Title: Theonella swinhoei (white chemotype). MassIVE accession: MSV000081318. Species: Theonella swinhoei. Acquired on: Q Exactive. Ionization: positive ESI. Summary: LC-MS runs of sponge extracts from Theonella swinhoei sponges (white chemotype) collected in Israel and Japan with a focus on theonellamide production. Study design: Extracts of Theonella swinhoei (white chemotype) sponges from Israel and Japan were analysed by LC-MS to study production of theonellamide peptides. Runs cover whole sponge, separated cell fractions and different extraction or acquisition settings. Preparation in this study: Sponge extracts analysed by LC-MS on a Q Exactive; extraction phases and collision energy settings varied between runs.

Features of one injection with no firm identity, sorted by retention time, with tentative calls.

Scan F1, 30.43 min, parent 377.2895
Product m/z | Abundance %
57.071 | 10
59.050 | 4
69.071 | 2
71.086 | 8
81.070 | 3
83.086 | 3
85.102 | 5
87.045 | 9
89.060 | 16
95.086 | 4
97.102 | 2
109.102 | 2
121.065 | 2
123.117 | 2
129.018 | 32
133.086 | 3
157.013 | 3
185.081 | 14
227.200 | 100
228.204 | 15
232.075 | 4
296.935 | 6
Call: Low-mass fragments fit 89.060 C4H9O2+, 87.045 C4H7O2+, 85.102 C6H13+, 71.086 C5H11+, 57.071 C4H9+. Possible markers: 89.060 (polyethylene glycol unit).

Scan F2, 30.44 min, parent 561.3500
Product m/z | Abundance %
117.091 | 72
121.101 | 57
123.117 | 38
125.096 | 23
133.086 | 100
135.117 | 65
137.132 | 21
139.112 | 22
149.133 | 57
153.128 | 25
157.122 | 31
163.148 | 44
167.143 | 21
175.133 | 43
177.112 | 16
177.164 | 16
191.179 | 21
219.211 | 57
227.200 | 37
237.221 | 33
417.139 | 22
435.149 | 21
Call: Low-mass fragments fit 163.148 C12H19+, 149.133 C11H17+, 137.132 C10H17+, 135.117 C10H15+, 125.096 C8H13O+, 123.117 C9H15+, 121.101 C9H13+, 117.091 C6H13O2+.

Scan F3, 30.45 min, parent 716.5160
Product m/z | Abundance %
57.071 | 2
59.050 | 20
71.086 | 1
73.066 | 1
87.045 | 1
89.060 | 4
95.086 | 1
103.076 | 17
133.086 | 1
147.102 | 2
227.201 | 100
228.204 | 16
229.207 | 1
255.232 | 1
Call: Low-mass fragments fit 103.076 C5H11O2+, 59.050 C3H7O+.

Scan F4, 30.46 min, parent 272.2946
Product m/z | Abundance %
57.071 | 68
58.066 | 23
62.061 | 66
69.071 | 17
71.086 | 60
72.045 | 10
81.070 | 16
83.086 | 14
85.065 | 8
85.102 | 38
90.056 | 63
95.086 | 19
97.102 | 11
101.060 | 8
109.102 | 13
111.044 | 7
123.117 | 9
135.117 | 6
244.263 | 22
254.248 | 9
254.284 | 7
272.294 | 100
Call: Low-mass fragments fit 85.102 C6H13+, 72.045 C3H6NO+, 71.086 C5H11+, 69.071 C5H9+, 62.061 C2H8NO+, 58.066 C3H8N+, 57.071 C4H9+.

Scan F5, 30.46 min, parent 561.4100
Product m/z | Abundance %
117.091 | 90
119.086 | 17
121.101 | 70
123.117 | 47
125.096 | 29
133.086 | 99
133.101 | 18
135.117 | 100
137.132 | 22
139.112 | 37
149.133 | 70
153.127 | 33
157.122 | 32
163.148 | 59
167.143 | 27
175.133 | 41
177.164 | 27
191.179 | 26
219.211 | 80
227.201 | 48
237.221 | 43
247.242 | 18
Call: Low-mass fragments fit 149.133 C11H17+, 137.132 C10H17+, 135.117 C10H15+, 123.117 C9H15+, 121.101 C9H13+, 119.086 C9H11+.

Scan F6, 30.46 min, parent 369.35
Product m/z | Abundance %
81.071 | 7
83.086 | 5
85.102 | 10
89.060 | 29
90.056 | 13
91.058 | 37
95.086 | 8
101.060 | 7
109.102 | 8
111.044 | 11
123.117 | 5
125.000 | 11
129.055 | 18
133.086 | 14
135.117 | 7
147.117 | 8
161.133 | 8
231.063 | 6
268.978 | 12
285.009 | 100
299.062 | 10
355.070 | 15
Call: Low-mass fragments fit 161.133 C12H17+, 147.117 C11H15+, 135.117 C10H15+, 123.117 C9H15+, 111.044 C6H7O2+, 109.102 C8H13+, 101.060 C5H9O2+, 95.086 C7H11+, 90.056 C3H8NO2+, 89.060 C4H9O2+, 85.102 C6H13+, 81.071 C6H9+. Possible markers: 89.060 (polyethylene glycol unit).

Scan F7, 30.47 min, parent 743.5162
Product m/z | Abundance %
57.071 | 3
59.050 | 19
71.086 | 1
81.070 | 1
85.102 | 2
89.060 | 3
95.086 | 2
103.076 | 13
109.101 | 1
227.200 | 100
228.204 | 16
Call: Low-mass fragments fit 103.076 C5H11O2+, 59.050 C3H7O+.

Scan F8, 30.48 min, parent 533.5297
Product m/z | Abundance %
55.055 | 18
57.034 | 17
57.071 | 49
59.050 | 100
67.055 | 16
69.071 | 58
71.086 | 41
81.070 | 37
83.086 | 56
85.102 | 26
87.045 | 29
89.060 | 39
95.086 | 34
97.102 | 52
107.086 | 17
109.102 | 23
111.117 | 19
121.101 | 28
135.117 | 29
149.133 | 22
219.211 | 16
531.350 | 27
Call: Low-mass fragments fit 149.133 C11H17+, 135.117 C10H15+, 121.101 C9H13+, 111.117 C8H15+, 109.102 C8H13+, 107.086 C8H11+, 97.102 C7H13+, 95.086 C7H11+, 89.060 C4H9O2+, 87.045 C4H7O2+, 85.102 C6H13+, 83.086 C6H11+, 81.070 C6H9+, 71.086 C5H11+, 69.071 C5H9+, 67.055 C5H7+, 59.050 C3H7O+, 57.071 C4H9+, 57.034 C3H5O+, 55.055 C4H7+. Possible markers: 89.060 (polyethylene glycol unit).

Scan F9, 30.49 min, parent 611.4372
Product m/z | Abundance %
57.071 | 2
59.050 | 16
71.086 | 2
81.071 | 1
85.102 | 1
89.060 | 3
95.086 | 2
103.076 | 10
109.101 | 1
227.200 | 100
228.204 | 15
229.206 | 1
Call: Low-mass fragments fit 103.076 C5H11O2+, 59.050 C3H7O+.

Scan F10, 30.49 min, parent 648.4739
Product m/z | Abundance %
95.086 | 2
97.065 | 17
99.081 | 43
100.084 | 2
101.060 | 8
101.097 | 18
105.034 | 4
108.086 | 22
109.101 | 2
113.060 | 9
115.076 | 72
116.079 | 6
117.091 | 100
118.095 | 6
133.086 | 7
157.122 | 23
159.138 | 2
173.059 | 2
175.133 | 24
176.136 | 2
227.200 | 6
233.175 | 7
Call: Low-mass fragments fit 117.091 C6H13O2+, 115.076 C6H11O2+, 113.060 C6H9O2+, 101.097 C6H13O+, 101.060 C5H9O2+, 99.081 C6H11O+, 97.065 C6H9O+.

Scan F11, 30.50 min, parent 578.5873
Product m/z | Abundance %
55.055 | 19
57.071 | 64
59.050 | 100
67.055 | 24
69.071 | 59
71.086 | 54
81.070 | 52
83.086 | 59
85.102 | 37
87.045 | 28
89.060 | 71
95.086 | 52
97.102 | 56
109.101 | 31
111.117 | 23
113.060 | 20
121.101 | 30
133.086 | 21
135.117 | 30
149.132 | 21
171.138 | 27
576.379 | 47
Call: Low-mass fragments fit 149.132 C11H17+, 135.117 C10H15+, 121.101 C9H13+, 113.060 C6H9O2+, 111.117 C8H15+, 109.101 C8H13+, 97.102 C7H13+, 95.086 C7H11+, 89.060 C4H9O2+, 87.045 C4H7O2+, 85.102 C6H13+, 83.086 C6H11+, 81.070 C6H9+, 71.086 C5H11+, 69.071 C5H9+, 67.055 C5H7+, 59.050 C3H7O+, 57.071 C4H9+, 55.055 C4H7+. Possible markers: 89.060 (polyethylene glycol unit).

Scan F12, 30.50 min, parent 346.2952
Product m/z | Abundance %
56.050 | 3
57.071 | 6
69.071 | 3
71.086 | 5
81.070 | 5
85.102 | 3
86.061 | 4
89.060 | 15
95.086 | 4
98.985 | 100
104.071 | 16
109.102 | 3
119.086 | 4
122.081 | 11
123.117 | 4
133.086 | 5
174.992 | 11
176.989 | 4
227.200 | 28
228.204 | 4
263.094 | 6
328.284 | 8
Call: Low-mass fragments fit 122.081 C4H12NO3+, 104.071 C4H10NO2+, 89.060 C4H9O2+, 71.086 C5H11+, 57.071 C4H9+.

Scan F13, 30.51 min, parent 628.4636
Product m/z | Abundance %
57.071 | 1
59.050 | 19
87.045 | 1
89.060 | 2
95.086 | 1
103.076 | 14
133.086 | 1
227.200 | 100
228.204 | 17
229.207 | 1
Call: Low-mass fragments fit 103.076 C5H11O2+, 59.050 C3H7O+.

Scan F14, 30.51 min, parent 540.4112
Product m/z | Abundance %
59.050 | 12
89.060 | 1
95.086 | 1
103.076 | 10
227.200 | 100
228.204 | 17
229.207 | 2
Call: Low-mass fragments fit 103.076 C5H11O2+, 59.050 C3H7O+.

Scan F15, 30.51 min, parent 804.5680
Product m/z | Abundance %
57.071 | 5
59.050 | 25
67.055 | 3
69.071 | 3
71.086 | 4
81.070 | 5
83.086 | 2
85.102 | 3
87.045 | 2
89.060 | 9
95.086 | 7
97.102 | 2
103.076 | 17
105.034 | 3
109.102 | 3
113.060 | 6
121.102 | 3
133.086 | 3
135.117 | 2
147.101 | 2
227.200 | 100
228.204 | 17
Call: Low-mass fragments fit 113.060 C6H9O2+, 103.076 C5H11O2+, 95.086 C7H11+, 89.060 C4H9O2+, 59.050 C3H7O+, 57.071 C4H9+.

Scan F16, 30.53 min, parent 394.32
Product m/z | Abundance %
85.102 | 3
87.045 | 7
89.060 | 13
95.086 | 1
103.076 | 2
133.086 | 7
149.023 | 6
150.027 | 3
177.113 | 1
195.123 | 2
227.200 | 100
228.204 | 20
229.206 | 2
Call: Low-mass fragments fit 89.060 C4H9O2+, 87.045 C4H7O2+.

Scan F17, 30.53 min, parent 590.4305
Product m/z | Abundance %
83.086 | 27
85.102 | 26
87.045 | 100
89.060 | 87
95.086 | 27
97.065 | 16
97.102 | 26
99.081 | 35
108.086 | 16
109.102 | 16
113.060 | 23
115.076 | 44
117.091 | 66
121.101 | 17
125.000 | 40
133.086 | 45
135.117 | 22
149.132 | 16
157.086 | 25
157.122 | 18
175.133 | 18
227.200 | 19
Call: Low-mass fragments fit 135.117 C10H15+, 121.101 C9H13+, 117.091 C6H13O2+, 115.076 C6H11O2+, 113.060 C6H9O2+, 109.102 C8H13+, 99.081 C6H11O+, 97.102 C7H13+, 97.065 C6H9O+, 95.086 C7H11+, 89.060 C4H9O2+, 87.045 C4H7O2+, 85.102 C6H13+, 83.086 C6H11+. Possible markers: 89.060 (polyethylene glycol unit).

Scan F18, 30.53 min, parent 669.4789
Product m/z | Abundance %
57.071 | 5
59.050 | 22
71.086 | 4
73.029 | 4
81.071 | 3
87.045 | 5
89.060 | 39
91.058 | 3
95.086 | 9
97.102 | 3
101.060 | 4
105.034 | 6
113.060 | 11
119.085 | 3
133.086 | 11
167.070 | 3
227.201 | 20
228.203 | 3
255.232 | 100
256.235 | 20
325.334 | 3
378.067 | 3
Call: Low-mass fragments fit 113.060 C6H9O2+, 95.086 C7H11+, 89.060 C4H9O2+, 87.045 C4H7O2+, 59.050 C3H7O+. Possible markers: 89.060 (polyethylene glycol unit).

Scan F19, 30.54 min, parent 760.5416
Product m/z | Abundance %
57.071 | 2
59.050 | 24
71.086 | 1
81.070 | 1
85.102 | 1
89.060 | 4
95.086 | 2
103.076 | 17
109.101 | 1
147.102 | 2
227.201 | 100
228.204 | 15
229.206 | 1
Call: Low-mass fragments fit 103.076 C5H11O2+, 59.050 C3H7O+.

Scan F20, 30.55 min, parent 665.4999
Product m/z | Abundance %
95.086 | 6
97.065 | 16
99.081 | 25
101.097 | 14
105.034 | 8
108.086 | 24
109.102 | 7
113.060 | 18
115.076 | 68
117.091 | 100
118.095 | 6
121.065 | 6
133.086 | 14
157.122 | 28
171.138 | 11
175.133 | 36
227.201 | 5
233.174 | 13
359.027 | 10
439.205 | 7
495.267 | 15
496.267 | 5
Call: Low-mass fragments fit 121.065 C8H9O+, 117.091 C6H13O2+, 115.076 C6H11O2+, 113.060 C6H9O2+, 109.102 C8H13+, 101.097 C6H13O+, 99.081 C6H11O+, 97.065 C6H9O+, 95.086 C7H11+.

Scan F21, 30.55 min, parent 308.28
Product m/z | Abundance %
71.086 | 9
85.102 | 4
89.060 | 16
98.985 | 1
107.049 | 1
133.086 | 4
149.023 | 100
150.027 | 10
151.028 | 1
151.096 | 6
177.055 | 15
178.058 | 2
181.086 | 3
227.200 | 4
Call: Low-mass fragments fit 89.060 C4H9O2+, 71.086 C5H11+. Possible markers: 89.060 (polyethylene glycol unit).

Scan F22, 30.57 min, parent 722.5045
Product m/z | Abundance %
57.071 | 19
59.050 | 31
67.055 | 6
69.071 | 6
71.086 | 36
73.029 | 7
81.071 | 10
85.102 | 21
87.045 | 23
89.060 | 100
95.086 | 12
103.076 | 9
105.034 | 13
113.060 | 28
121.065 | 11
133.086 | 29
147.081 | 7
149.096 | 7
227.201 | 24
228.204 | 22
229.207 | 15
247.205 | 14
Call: Low-mass fragments fit 121.065 C8H9O+, 113.060 C6H9O2+, 103.076 C5H11O2+, 95.086 C7H11+, 89.060 C4H9O2+, 87.045 C4H7O2+, 85.102 C6H13+, 81.071 C6H9+, 73.029 C3H5O2+, 71.086 C5H11+, 69.071 C5H9+, 67.055 C5H7+, 59.050 C3H7O+, 57.071 C4H9+. Possible markers: 89.060 (polyethylene glycol unit).
